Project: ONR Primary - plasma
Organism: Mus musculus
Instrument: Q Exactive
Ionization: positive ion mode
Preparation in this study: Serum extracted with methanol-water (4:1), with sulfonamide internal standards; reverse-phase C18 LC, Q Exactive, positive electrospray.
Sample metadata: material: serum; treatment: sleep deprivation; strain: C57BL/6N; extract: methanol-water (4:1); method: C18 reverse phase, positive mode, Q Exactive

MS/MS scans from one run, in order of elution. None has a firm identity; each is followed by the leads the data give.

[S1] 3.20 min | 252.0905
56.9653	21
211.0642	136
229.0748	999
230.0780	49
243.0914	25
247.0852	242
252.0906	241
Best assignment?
Reads as metal adduct ion. (p = 0.65)

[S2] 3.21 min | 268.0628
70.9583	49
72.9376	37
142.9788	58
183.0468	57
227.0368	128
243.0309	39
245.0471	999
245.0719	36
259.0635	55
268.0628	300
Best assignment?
Likely iron adduct ion: FeC11H18NO3+. (p = 0.57)

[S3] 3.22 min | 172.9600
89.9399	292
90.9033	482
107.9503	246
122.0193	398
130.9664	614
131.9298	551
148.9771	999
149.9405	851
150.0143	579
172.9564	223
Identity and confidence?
Reads as inorganic or metal-containing ion. (p = 0.80)

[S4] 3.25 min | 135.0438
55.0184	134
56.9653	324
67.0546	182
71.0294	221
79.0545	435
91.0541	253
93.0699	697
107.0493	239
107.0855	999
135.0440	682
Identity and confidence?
The ion is C8H7O2+.

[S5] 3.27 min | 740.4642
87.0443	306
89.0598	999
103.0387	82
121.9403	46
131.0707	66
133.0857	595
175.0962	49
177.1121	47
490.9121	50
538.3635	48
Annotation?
[M+NH4]+ of C32H66O17, probably HO-PEG16-OH, OCCOCCOCCOCCOCCOCCOCCOCCOCCOCCOCCOCCOCCOCCOCCOCCO. Class: Organooxygen compounds. (p = 0.83).
Annotated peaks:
m/z 87.0443 C4H7O2+
m/z 89.0598 C4H9O2+ from *CCOCCO
m/z 103.0387 C4H7O3+
m/z 131.0707 C6H11O3+
m/z 133.0857 C6H13O3+ from *CCOCCOCCO
m/z 175.0962 C8H15O4+
m/z 177.1121 C8H17O4+ from *CCOCCOCCOCCO
Ranked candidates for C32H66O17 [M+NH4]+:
HO-PEG16-OH, OCCOCCOCCOCCOCCOCCOCCOCCOCCOCCOCCOCCOCCOCCOCCOCCO (0.83)
not listed (0.17)

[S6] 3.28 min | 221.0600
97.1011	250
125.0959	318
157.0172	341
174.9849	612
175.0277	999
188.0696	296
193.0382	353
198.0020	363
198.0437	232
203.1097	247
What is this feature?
Unassigned.

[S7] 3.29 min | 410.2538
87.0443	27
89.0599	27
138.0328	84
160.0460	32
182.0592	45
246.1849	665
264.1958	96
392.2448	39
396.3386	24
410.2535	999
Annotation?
Ion C22H36NO6+, likely [M+H]+ of C22H35NO6; structure open. (p = 0.73).
Annotated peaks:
m/z 87.0443 C4H7O2+
m/z 246.1849 C16H24NO+ loss of C6H12O5
m/z 264.1958 C16H26NO2+ loss of C6H10O4
m/z 392.2448 C22H34NO5+ loss of H2O
m/z 410.2535 C22H36NO6+ precursor

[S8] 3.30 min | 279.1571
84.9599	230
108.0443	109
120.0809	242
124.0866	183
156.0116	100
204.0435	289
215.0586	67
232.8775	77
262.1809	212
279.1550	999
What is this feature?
Low-mass fragments fit 124.0866 C6H10N3+, 120.0809 C8H10N+. Commonly read as 120.0809 (phenylalanine immonium), though other structures fit.
